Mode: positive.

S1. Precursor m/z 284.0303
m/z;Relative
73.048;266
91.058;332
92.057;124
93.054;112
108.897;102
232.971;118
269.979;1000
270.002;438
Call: Likely inorganic or metal-containing ion. This scan alone may not settle the call. Estimated probability 0.78. Retention time: 0.1 min.

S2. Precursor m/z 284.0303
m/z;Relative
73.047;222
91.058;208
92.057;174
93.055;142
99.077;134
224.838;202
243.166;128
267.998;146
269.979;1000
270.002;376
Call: Likely inorganic or metal-containing ion. This scan alone may not settle the call. Estimated probability 0.78. Retention time: 0.2 min.

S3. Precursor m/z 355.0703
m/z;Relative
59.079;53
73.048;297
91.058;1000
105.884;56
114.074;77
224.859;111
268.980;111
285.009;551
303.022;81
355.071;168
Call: Likely siloxane background ion. Estimated probability 0.95. Retention time: 0.1 min.

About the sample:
Mass spectrometer: Q Exactive HF
Study design: Native metabolomics: purified E.coli CutA protein was flow-injected against cell extracts to find bound small molecules. Extracts came from E.coli BW25113 and Synechococcus elongatus PCC 7942, wild type or cutA deletion, extracted with 20% or 80% methanol, with medium controls.
Preparation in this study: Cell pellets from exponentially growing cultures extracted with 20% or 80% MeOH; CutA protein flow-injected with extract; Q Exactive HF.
Medium: BG11
Extract: 20% methanol
Run type: medium control
Treatment: CutA protein flow injection
Study: Native metabolomics of E.coli CutA with cell extracts of E.coli and S.elongatus WT and deltaCutA
Tags: CutA, native metabolomics
